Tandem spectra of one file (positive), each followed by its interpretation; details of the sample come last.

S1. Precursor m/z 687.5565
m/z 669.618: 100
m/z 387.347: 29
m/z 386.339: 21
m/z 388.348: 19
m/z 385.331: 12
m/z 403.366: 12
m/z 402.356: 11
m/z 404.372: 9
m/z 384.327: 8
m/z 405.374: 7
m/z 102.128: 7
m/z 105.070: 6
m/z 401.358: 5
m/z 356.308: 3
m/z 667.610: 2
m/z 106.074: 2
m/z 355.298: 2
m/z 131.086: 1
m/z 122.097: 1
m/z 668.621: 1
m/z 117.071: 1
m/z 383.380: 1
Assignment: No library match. No formula scored well. Low-mass fragments fit 105.070 C8H9+, 102.128 C6H16N+. tR 10.5 min.

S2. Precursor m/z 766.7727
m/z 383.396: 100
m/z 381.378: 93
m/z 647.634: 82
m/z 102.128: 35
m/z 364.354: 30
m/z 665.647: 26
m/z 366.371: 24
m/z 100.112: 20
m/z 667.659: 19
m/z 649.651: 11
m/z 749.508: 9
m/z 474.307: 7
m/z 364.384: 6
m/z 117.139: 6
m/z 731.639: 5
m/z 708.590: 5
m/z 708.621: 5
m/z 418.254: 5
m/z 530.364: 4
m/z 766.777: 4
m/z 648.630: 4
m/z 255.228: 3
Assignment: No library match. No formula scored well. Low-mass fragments fit 117.139 C6H17N2+, 102.128 C6H16N+, 100.112 C6H14N+. tR 10.5 min.

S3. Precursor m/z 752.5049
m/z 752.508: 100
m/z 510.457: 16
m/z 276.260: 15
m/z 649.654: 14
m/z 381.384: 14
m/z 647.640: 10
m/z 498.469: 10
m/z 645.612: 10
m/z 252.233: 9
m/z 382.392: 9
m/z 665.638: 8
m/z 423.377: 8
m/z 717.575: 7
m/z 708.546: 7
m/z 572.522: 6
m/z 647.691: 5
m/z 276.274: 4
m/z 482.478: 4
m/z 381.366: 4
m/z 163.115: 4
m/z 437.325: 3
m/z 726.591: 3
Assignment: Tentative composition C40H75KNO9+. This ion alone may not settle the call. tR 10.5 min.

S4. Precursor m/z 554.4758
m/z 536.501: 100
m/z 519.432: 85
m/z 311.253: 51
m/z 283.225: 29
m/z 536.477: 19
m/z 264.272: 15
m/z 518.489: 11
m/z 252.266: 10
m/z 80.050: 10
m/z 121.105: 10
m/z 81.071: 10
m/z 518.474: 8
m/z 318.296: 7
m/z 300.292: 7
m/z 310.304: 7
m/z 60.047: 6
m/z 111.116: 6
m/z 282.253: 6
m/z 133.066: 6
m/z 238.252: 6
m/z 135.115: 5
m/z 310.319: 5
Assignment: Ion formula C33H64NO5+; adduct and structure open. A better scan would help confirm this. tR 10.5 min.

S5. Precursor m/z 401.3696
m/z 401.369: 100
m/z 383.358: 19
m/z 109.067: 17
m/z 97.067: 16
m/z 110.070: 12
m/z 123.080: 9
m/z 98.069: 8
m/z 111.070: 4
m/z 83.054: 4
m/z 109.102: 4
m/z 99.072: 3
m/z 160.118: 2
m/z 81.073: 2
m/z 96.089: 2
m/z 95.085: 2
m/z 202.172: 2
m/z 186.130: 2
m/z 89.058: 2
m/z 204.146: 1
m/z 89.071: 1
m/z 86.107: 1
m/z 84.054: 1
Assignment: Tentative composition C28H47O+. What was isolated is the M+2 isotope of that ion. tR 10.6 min.

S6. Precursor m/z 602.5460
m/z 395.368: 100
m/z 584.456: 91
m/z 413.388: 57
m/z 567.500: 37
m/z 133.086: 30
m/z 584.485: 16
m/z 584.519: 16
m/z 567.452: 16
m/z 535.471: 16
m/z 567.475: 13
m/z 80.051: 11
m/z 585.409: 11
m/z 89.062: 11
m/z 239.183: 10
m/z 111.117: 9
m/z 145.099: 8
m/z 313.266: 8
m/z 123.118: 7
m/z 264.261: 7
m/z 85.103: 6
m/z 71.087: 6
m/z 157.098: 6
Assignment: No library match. No formula scored well. Low-mass fragments fit 123.118 C9H15+, 111.117 C8H15+, 80.051 C5H6N+, 71.087 C5H11+. tR 10.6 min.

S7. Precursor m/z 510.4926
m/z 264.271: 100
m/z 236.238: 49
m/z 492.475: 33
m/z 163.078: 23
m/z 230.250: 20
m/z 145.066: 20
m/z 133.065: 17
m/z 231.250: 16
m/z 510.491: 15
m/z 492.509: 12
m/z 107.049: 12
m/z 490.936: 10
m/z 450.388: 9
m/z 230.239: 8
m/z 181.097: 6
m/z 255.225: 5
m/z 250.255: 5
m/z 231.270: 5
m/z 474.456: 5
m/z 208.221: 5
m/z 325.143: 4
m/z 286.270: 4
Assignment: Likely formula C32H63NO3 ([M+H]+, ion C32H64NO3+). Likely class: Sphingolipids. A better scan would help confirm this. Estimated probability 0.89. tR 10.8 min.
Assigned peaks: m/z 107.049 C7H7O+; m/z 133.065 C9H9O+; m/z 230.250 C14H32NO+; m/z 236.238 C16H30N+; m/z 250.255 C17H32N+; m/z 264.271 C18H34N+; m/z 492.475 C32H62NO2+ (loss of H2O); m/z 510.491 C32H64NO3+ (precursor)

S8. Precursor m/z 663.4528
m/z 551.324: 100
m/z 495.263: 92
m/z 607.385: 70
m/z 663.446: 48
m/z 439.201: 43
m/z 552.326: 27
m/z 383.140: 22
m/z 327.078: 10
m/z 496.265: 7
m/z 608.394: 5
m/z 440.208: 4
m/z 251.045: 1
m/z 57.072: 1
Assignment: Ion formula C42H64O4P+; adduct and structure open. tR 10.9 min.

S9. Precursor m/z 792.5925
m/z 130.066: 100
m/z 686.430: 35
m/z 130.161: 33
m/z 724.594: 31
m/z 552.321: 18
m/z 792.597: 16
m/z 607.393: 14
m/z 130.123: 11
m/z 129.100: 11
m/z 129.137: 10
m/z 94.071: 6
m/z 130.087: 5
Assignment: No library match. No formula scored well. Low-mass fragments fit 130.161 C8H20N+, 130.066 C9H8N+. Possible markers: 130.066 (indole methylene). tR 10.9 min.

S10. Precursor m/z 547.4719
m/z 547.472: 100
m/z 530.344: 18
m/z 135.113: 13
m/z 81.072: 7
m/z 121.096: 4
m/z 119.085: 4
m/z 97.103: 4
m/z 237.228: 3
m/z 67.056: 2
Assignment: Tentative composition C35H63O4+. This ion alone may not settle the call. tR 10.9 min.

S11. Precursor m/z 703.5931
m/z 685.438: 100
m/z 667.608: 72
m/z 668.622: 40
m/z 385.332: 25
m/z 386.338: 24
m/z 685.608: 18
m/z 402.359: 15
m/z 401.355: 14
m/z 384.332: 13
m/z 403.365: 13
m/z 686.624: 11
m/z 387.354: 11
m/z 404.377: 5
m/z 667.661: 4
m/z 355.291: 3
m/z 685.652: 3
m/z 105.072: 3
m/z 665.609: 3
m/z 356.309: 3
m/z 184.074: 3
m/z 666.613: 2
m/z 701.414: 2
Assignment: Tentative composition C42H80NaO6+. This ion alone may not settle the call. Much of the strong signal is not assigned to this ion. tR 10.9 min.

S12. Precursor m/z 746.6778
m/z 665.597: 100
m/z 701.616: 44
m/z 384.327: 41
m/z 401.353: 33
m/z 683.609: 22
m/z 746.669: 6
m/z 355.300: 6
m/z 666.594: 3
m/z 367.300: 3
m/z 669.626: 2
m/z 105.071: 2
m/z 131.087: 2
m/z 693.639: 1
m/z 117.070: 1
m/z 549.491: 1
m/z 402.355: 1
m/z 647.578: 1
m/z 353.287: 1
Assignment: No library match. Ranked ion formulas (unconfirmed): C44H93NO5P+ 0.09. Mass differences fit C2H7N to 701.616. tR 11.1 min.

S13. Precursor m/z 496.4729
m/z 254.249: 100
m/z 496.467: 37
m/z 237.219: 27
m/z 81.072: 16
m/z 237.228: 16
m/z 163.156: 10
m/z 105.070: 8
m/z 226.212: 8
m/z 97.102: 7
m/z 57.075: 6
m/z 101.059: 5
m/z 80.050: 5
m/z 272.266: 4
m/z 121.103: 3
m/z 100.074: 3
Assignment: Tentative composition C31H62NO3+. Estimated probability 0.64. tR 11.1 min.
Assigned peaks: m/z 80.050 C5H6N+; m/z 97.102 C7H13+; m/z 101.059 C5H9O2+; m/z 105.070 C8H9+; m/z 254.249 C16H32NO+

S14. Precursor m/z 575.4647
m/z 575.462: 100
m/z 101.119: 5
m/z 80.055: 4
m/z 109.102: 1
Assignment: Ion formula C34H64NaO5+; adduct and structure open. This ion alone may not settle the call. tR 11.2 min.

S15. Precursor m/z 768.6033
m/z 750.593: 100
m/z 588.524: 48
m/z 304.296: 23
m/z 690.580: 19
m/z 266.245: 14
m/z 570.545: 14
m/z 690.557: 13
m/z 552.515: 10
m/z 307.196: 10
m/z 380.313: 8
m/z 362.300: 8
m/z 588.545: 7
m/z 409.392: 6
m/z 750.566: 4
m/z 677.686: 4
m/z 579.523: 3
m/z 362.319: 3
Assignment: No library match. No formula scored well. Mass differences fit H2O to 750.593, C6H6 to 690.557. tR 11.2 min.

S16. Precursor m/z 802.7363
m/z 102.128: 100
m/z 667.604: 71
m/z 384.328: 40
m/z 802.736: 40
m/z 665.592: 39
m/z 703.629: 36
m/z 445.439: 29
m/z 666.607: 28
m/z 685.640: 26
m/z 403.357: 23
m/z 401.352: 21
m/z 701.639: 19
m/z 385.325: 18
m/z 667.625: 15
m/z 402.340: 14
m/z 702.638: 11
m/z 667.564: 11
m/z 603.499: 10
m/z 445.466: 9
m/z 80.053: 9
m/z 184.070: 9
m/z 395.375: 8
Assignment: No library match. No formula scored well. Low-mass fragments fit 102.128 C6H16N+. tR 11.2 min.

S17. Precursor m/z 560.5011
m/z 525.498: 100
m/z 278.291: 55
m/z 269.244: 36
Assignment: Ion formula C34H67NNaO3+; adduct and structure open. This ion alone may not settle the call. tR 11.2 min.

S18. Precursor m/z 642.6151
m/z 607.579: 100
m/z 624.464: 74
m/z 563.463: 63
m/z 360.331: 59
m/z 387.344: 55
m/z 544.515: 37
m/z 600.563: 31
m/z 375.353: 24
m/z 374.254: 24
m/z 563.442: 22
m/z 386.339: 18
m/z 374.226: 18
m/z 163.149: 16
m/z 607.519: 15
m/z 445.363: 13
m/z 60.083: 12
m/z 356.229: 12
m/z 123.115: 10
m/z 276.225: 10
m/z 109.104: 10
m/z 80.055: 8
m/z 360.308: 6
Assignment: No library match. No formula scored well. Mass differences fit H2O + NH3 to 607.579. Low-mass fragments fit 163.149 C12H19+. tR 11.2 min.

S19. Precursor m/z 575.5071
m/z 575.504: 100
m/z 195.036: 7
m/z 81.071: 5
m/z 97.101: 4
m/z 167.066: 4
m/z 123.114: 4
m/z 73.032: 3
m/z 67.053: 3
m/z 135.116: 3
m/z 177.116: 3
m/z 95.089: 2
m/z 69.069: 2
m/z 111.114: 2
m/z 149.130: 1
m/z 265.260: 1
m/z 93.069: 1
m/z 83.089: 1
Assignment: Tentative composition C35H68NaO4+. This ion alone may not settle the call. Estimated probability 0.55. tR 11.3 min.
Assigned peaks: m/z 69.069 C5H9+; m/z 81.071 C6H9+; m/z 97.101 C7H13+; m/z 575.504 C35H68NaO4+ (precursor)

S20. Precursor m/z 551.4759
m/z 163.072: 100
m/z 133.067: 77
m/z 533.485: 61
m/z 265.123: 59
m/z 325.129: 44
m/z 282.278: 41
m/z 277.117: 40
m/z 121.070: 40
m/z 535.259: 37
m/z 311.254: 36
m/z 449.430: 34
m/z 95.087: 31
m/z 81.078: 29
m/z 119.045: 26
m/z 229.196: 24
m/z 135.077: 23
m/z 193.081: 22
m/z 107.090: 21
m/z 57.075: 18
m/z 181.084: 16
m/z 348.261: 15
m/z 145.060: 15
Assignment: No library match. No formula scored well. Low-mass fragments fit 145.060 C5H9N2O3+, 95.087 C7H11+. tR 11.4 min.

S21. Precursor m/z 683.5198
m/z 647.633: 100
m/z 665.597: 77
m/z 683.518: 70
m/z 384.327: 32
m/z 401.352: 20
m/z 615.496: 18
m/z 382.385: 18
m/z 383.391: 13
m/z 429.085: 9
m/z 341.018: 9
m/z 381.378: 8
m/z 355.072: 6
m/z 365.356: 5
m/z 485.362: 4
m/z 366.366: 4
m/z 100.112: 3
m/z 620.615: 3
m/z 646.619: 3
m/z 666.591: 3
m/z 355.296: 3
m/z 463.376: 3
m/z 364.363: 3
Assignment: Ion formula C41H72NaO6+; adduct and structure open. This ion alone may not settle the call. tR 11.5 min.

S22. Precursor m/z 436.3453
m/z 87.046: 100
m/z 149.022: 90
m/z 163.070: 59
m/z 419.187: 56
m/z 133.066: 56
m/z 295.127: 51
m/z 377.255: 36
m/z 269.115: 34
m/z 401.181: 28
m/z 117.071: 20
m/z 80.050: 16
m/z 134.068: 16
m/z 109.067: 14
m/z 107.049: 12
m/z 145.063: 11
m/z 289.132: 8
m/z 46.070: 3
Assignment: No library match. No formula scored well. Low-mass fragments fit 87.046 C4H7O2+, 80.050 C5H6N+. tR 11.6 min.

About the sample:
Source given for the study: unidentified soil organisms
MS platform: TripleTOF 5600
Sample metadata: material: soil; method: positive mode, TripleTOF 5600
Dataset: Nitrogen deposition soil samples
